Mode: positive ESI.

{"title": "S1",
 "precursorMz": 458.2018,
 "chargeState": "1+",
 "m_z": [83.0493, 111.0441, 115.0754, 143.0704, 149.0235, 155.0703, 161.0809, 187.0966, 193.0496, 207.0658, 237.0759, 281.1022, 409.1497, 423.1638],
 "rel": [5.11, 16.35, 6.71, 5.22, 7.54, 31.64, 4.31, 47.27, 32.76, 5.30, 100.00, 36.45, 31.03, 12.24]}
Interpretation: C21H32NO10+; most likely C21H28O10 as [M+NH4]+. No structure assigned. (p = 0.87). tR 8.1 min.
Assigned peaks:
- 423.1638: C21H27O9+
- 409.1497: C20H25O9+
- 281.1022: C14H17O6+
- 237.0759: C12H13O5+
- 207.0658: C11H11O4+
- 193.0496: C10H9O4+
- 187.0966: C9H15O4+
- 161.0809: C7H13O4+
- 155.0703: C8H11O3+
- 149.0235: C8H5O3+
- 143.0704: C7H11O3+
- 115.0754: C6H11O2+
- 111.0441: C6H7O2+
- 83.0493: C5H7O+

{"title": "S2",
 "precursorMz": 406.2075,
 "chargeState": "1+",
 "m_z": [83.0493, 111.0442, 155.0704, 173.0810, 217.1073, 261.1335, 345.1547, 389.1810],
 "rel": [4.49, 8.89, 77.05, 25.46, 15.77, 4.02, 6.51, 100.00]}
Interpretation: [M+NH4]+ of C18H28O9; best candidate, uncertain: 1,4,7,14,17-pentaoxacyclotricosane-8,13,18,23-tetrone, O=C1CCCCC(=O)OCCOC(=O)CCCCC(=O)OCCOCCO1. Class: Carboxylic acids and derivatives. (p = 0.64). tR 7.6 min.
Structure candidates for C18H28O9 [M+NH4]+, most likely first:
- 1,4,7,14,17-pentaoxacyclotricosane-8,13,18,23-tetrone, O=C1CCCCC(=O)OCCOC(=O)CCCCC(=O)OCCOCCO1, p=0.64
- other, p=0.36
Assigned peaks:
- 389.1810: C18H29O9+
- 345.1547: C16H25O8+
- 261.1335: C12H21O6+
- 217.1073: C10H17O5+
- 173.0810: C8H13O4+
- 155.0704: C8H11O3+
- 111.0442: C6H7O2+
- 83.0493: C5H7O+

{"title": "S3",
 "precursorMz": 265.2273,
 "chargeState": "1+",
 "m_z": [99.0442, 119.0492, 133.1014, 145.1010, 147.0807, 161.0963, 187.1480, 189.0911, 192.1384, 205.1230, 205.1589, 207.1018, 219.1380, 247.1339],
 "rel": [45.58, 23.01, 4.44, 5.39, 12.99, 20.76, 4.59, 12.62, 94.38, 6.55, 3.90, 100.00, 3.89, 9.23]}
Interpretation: No confident formula. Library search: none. tR 8.0 min.

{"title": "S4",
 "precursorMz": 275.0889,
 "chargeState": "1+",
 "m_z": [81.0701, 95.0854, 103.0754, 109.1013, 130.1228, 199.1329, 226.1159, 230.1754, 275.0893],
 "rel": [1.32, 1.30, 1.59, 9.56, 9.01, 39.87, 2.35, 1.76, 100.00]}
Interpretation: Composition C13H16NaO5+; not identified further. This ion alone may not settle the call. tR 8.0 min.

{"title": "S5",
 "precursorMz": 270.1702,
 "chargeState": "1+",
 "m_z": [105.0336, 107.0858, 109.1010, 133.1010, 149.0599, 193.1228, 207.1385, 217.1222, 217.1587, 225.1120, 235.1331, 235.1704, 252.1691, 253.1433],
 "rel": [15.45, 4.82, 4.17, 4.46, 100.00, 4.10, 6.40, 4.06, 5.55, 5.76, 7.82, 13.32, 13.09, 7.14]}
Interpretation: Composition C14H24NO4+; not identified further. Some main peaks are unassigned, so the spectrum may be mixed. tR 7.6 min.

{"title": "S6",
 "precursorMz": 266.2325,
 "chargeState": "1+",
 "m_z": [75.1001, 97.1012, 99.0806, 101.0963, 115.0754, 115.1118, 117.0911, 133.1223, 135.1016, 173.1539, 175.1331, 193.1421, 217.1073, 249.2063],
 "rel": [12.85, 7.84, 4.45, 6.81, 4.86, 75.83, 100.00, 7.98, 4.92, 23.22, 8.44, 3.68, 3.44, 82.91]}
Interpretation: Tentatively Tri(propylene glycol) butyl ether, CCCCOCC(C)OCC(C)OCC(C)O or a related isomer (C13H28O4, [M+NH4]+). Class: Organooxygen compounds. (p = 0.55). tR 8.1 min.
Assigned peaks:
- 249.2063: C13H29O4+
- 173.1539: C10H21O2+
- 135.1016: C6H15O3+
- 133.1223: C7H17O2+
- 117.0911: C6H13O2+
- 115.1118: C7H15O+
- 115.0754: C6H11O2+
- 101.0963: C6H13O+
- 99.0806: C6H11O+
- 97.1012: C7H13+

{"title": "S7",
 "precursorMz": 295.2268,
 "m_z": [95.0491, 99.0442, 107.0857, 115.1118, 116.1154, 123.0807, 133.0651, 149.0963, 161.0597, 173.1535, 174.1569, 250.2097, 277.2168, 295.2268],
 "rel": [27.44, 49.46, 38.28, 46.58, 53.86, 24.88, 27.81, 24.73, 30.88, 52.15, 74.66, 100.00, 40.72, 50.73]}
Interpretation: C18H31O3+; most likely C18H30O3 as [M+H]+. No structure assigned. (p = 0.84). tR 8.2 min.
Assigned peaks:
- 295.2268: C18H31O3+ (precursor)
- 277.2168: C18H29O2+
- 173.1535: C10H21O2+
- 149.0963: C10H13O+
- 133.0651: C9H9O+
- 123.0807: C8H11O+
- 115.1118: C7H15O+
- 107.0857: C8H11+
- 99.0442: C5H7O2+
- 95.0491: C6H7O+

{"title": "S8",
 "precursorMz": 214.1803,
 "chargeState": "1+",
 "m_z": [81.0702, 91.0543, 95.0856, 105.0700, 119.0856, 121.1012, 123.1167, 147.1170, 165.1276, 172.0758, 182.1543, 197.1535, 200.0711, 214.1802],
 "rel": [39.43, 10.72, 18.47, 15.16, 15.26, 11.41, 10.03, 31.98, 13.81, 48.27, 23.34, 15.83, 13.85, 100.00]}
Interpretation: C12H24NO2+; most likely C12H23NO2 as [M+H]+. No structure assigned. (p = 0.95). tR 7.8 min.
Assigned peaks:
- 214.1802: C12H24NO2+ (precursor)
- 197.1535: C12H21O2+
- 182.1543: C11H20NO+
- 165.1276: C11H17O+
- 147.1170: C11H15+
- 123.1167: C9H15+
- 121.1012: C9H13+
- 119.0856: C9H11+
- 105.0700: C8H9+
- 95.0856: C7H11+
- 91.0543: C7H7+
- 81.0702: C6H9+

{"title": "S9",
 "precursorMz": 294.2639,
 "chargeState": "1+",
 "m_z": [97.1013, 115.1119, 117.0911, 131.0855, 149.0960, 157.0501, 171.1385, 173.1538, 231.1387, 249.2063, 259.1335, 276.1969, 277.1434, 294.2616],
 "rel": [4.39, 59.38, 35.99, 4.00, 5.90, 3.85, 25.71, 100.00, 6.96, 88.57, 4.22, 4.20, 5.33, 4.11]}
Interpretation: C15H36NO4+; most likely C15H32O4 as [M+NH4]+. No structure assigned. (p = 0.89). tR 8.2 min.
Structure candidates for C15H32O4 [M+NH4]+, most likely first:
- 1-[2-[2-(2-ethoxypropoxy)propoxy]propoxy]butane, CCCCOCC(C)OCC(C)OCC(C)OCC, p=0.11
- other, p=0.89
Assigned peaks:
- 294.2616: C15H36NO4+ (precursor)
- 249.2063: C13H29O4+
- 117.0911: C6H13O2+
- 115.1119: C7H15O+
- 97.1013: C7H13+

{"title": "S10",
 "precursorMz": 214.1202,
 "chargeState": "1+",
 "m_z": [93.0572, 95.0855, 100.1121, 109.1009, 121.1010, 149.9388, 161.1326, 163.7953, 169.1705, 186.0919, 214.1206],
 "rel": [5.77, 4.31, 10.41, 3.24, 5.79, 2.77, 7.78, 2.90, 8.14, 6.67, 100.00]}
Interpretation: Tentative composition C12H17NNaO+. This scan alone may not settle the call. (p = 0.79). tR 8.0 min.
Assigned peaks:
- 214.1206: C12H17NNaO+ (precursor)
- 161.1326: C12H17+
- 121.1010: C9H13+
- 109.1009: C8H13+
- 100.1121: C6H14N+
- 95.0855: C7H11+
- 93.0572: C6H7N+•

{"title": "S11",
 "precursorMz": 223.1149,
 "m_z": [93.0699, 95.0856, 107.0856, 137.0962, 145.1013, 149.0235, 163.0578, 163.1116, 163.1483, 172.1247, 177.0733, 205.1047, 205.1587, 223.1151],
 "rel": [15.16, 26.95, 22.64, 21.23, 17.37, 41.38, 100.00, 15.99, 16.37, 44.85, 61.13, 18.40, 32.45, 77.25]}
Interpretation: Composition C13H19OS+; not identified further. This scan alone may not settle the call. (p = 0.92). tR 8.1 min.
Assigned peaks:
- 223.1151: C13H19OS+ (precursor)
- 205.1047: C13H17S+
- 177.0733: C11H13S+
- 172.1247: C13H16+•
- 163.1483: C12H19+
- 163.1116: C11H15O+
- 163.0578: C10H11S+
- 145.1013: C11H13+
- 137.0962: C9H13O+
- 107.0856: C8H11+
- 95.0856: C7H11+
- 93.0699: C7H9+

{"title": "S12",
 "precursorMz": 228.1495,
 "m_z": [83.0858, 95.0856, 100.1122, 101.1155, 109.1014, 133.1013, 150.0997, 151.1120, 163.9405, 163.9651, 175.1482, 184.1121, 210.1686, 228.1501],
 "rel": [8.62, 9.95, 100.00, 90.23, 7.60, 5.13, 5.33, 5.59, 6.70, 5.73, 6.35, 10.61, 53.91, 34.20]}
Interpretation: Tentative composition C14H18N3+. This scan alone may not settle the call. tR 8.0 min.

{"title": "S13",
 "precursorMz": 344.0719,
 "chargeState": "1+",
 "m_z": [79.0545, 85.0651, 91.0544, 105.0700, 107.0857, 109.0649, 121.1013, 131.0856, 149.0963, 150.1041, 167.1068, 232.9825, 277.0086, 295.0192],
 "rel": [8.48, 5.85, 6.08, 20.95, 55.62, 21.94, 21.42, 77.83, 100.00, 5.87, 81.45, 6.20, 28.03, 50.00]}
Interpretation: Fragments with one fitting formula: 131.0856 C10H11+, 121.1013 C9H13+, 109.0649 C7H9O+, 107.0857 C8H11+, 105.0700 C8H9+, 91.0544 C7H7+, 85.0651 C5H9O+, 79.0545 C6H7+. Candidate ion formulas, none certain: C15H19ClNO4S+ (95% of fragment height). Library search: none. tR 8.2 min.

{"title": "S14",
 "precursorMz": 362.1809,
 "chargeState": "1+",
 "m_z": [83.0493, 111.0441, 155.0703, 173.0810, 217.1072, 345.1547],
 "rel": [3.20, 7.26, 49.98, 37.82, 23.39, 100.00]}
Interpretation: [M+NH4]+ of C16H24O8; best candidate, uncertain: 1,4,11,14-tetraoxacycloicosane-5,10,15,20-tetrone, O=C1CCCCC(=O)OCCOC(=O)CCCCC(=O)OCCO1. Class: Carboxylic acids and derivatives. (p = 0.54). tR 7.7 min.
Structure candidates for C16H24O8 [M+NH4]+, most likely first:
- 1,4,11,14-tetraoxacycloicosane-5,10,15,20-tetrone, O=C1CCCCC(=O)OCCOC(=O)CCCCC(=O)OCCO1, p=0.54
- 1,6,11,16-tetraoxacycloicosane-2,5,12,15-tetrone, O=C1CCC(=O)OCCCCOC(=O)CCC(=O)OCCCCO1, p=0.03
- other, p=0.43
Assigned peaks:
- 345.1547: C16H25O8+
- 217.1072: C10H17O5+
- 173.0810: C8H13O4+
- 155.0703: C8H11O3+
- 111.0441: C6H7O2+

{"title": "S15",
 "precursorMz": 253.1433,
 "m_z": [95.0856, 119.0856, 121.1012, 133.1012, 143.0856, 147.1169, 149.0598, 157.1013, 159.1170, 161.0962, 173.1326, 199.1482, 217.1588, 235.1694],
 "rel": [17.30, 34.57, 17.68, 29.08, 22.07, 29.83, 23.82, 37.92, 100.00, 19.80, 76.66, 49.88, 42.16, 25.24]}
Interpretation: C14H21O4+; most likely C14H20O4 as [M+H]+. No structure assigned. (p = 0.84). tR 8.1 min.
Assigned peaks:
- 173.1326: C13H17+
- 161.0962: C11H13O+
- 159.1170: C12H15+
- 157.1013: C12H13+
- 149.0598: C9H9O2+
- 147.1169: C11H15+
- 143.0856: C11H11+
- 133.1012: C10H13+
- 121.1012: C9H13+
- 119.0856: C9H11+
- 95.0856: C7H11+

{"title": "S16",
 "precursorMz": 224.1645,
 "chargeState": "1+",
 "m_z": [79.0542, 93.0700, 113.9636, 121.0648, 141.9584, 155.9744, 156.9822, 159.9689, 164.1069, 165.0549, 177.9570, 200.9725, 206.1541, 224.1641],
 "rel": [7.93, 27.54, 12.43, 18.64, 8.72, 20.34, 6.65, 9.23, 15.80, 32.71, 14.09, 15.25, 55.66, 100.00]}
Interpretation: C13H22NO2+; most likely C13H21NO2 as [M+H]+. No structure assigned. (p = 0.86). tR 8.2 min.
Assigned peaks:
- 224.1641: C13H22NO2+ (precursor)
- 206.1541: C13H20NO+
- 164.1069: C10H14NO+
- 121.0648: C8H9O+
- 93.0700: C7H9+
- 79.0542: C6H7+

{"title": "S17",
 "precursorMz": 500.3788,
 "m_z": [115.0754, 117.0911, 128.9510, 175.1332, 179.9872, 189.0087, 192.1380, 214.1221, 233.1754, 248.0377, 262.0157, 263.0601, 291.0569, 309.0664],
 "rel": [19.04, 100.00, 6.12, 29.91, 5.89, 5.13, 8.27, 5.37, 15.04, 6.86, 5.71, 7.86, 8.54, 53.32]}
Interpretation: [M+NH4]+ of C24H50O9; probably PPG (8), CC(O)COC(C)COC(C)COC(C)COC(C)COC(C)COC(C)COC(C)CO or a near isomer. Class: Organooxygen compounds. (p = 0.82). tR 7.9 min.
Structure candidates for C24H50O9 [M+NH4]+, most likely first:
- PPG (8), CC(O)COC(C)COC(C)COC(C)COC(C)COC(C)COC(C)COC(C)CO, p=0.39
- other, p=0.61
Assigned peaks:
- 233.1754: C12H25O4+
- 214.1221: C14H16NO+
- 192.1380: C12H18NO+
- 175.1332: C9H19O3+
- 117.0911: C6H13O2+
- 115.0754: C6H11O2+

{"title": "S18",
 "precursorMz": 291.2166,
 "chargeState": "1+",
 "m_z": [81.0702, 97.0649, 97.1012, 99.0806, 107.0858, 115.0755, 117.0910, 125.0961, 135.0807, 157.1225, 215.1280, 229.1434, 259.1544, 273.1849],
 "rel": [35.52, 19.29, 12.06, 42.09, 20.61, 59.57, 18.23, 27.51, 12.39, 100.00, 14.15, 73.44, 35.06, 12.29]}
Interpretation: C15H31O5+; most likely C15H30O5 as [M+H]+. No structure assigned. This scan alone may not settle the call. (p = 0.81). tR 7.5 min.
Structure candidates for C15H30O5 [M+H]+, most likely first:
- C=CCOCC(C)OCC(C)OCC(C)OCC(C)O, p=0.26
- C=CCOCC(CC)(CO)COCC(CC)(CO)CO, p=0.19
- other, p=0.55
Assigned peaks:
- 229.1434: C12H21O4+
- 157.1225: C9H17O2+
- 135.0807: C9H11O+
- 125.0961: C8H13O+
- 117.0910: C6H13O2+
- 115.0755: C6H11O2+
- 107.0858: C8H11+
- 99.0806: C6H11O+
- 97.1012: C7H13+
- 97.0649: C6H9O+
- 81.0702: C6H9+

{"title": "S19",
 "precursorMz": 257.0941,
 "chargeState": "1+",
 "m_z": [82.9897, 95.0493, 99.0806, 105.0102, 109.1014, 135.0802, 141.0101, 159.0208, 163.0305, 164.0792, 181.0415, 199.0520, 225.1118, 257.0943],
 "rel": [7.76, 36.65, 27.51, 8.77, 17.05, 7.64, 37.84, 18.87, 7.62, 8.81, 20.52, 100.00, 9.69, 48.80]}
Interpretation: Candidate ion formulas, none certain: C12H18O4P+ (96% of fragment height); C14H18KO2+ (88% of fragment height). If C12H18O4P+: assigned ions: 199.0520 C9H12O3P+, 159.0208 C6H8O3P+, 135.0802 C9H11O+, 109.1014 C8H13+, 99.0806 C6H11O+, 95.0493 C6H7O+, 82.9897 H4O3P+. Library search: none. tR 7.8 min.

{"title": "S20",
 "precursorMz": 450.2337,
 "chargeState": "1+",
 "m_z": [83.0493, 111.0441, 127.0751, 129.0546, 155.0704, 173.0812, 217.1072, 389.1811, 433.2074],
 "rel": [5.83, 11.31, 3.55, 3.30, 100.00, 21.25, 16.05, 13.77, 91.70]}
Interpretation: [M+NH4]+ of C20H32O10, probably 1,4,7,14,17,20-hexaoxacyclohexacosane-8,13,21,26-tetrone, O=C1CCCCC(=O)OCCOCCOC(=O)CCCCC(=O)OCCOCCO1. (p = 0.73). tR 7.6 min.
Structure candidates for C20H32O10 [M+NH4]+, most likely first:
- 1,4,7,14,17,20-hexaoxacyclohexacosane-8,13,21,26-tetrone, O=C1CCCCC(=O)OCCOCCOC(=O)CCCCC(=O)OCCOCCO1, p=0.73
- other, p=0.27
Assigned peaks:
- 433.2074: C20H33O10+
- 389.1811: C18H29O9+
- 217.1072: C10H17O5+
- 173.0812: C8H13O4+
- 155.0704: C8H11O3+
- 111.0441: C6H7O2+
- 83.0493: C5H7O+

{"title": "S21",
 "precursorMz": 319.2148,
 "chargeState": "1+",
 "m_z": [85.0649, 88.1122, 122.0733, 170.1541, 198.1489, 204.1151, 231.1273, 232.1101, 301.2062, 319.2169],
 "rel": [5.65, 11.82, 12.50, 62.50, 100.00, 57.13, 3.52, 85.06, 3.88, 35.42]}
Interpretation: Fragments with one fitting formula: 170.1541 C10H20NO+, 88.1122 C5H14N+, 85.0649 C5H9O+. Candidate ion formulas, none certain: C16H32ClN2O2+ (87% of fragment height). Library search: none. tR 8.2 min.

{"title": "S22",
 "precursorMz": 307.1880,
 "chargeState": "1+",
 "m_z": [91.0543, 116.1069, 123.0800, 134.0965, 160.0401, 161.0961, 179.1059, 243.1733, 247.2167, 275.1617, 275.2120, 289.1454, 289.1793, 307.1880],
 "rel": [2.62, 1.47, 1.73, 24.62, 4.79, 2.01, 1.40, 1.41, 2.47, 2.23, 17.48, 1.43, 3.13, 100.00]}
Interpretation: Tentative composition C16H28NaO4+. This scan alone may not settle the call. tR 8.1 min.

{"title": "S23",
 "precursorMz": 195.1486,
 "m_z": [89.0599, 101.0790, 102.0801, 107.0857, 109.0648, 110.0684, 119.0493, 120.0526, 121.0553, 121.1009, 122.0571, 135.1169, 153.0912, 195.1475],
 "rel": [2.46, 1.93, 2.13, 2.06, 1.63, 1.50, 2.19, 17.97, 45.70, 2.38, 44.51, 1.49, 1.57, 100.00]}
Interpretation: Fragments with one fitting formula: 121.1009 C9H13+. No confident formula. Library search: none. tR 8.0 min.

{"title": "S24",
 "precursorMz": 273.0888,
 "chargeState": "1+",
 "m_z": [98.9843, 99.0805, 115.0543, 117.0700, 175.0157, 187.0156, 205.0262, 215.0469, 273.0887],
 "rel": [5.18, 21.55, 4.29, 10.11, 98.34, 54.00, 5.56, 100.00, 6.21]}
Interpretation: Tentative composition C12H18O5P+. (p = 0.78). tR 7.7 min.
Assigned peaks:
- 273.0887: C12H18O5P+ (precursor)
- 215.0469: C9H12O4P+
- 205.0262: C7H10O5P+
- 187.0156: C7H8O4P+
- 175.0157: C6H8O4P+
- 117.0700: C9H9+
- 115.0543: C9H7+
- 99.0805: C6H11O+
- 98.9843: H4O4P+

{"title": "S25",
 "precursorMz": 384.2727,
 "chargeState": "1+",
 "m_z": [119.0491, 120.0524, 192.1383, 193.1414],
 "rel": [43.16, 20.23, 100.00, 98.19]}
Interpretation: Tentative composition C24H35N2O2+. What was isolated is the M+1 isotope of that ion. (p = 0.59). tR 7.9 min.

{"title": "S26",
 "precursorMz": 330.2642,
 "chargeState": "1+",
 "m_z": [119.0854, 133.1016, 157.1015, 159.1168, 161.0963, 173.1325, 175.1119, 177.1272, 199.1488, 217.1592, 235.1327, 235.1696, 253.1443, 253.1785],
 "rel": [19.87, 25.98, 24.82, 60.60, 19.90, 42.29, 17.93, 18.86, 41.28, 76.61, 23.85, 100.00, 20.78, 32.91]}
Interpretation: C18H36NO4+; most likely C18H32O4 as [M+NH4]+. No structure assigned. (p = 0.87). tR 7.8 min.
Assigned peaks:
- 235.1696: C15H23O2+
- 217.1592: C15H21O+
- 199.1488: C15H19+
- 177.1272: C12H17O+
- 175.1119: C12H15O+
- 173.1325: C13H17+
- 161.0963: C11H13O+
- 159.1168: C12H15+
- 157.1015: C12H13+
- 133.1016: C10H13+
- 119.0854: C9H11+

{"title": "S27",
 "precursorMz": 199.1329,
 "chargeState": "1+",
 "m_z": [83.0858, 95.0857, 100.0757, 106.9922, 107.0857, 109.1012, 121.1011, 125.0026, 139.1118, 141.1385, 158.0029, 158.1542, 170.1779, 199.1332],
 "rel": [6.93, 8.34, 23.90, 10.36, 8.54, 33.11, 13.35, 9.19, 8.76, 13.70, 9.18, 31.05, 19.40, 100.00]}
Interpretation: Composition C11H19O3+; not identified further. This scan alone may not settle the call. tR 7.9 min.

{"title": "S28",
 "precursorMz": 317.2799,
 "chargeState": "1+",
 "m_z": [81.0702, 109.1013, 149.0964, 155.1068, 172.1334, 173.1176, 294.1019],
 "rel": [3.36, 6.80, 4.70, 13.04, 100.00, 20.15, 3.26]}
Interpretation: Candidate ion formulas, none certain: C17H37N2O3+ (81% of fragment height). Top candidate: [M+H]+ of C17H36N2O3. If C17H37N2O3+: main product ions: 173.1176 C9H17O3+, 172.1334 C9H18NO2+, 155.1068 C9H15O2+, 149.0964 C10H13O+, 109.1013 C8H13+. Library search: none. tR 8.1 min.

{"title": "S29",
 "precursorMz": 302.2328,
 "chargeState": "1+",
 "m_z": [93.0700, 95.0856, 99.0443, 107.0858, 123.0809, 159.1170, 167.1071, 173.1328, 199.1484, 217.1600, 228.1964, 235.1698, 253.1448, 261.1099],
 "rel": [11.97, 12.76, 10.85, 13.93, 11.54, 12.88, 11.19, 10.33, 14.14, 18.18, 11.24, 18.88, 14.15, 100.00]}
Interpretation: C16H32NO4+; most likely C16H28O4 as [M+NH4]+. No structure assigned. tR 7.7 min.

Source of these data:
Source given for the study: environmental samples
Acquired on: Q Exactive
Study design: Environmental dissolved organic matter (DOM) samples were collected from coral reefs in Mo'orea, Polynesia in 2021, apparently in a diel sampling design.
Run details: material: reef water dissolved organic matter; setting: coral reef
Study: Moorea2021 Diel PearlJam Recharge
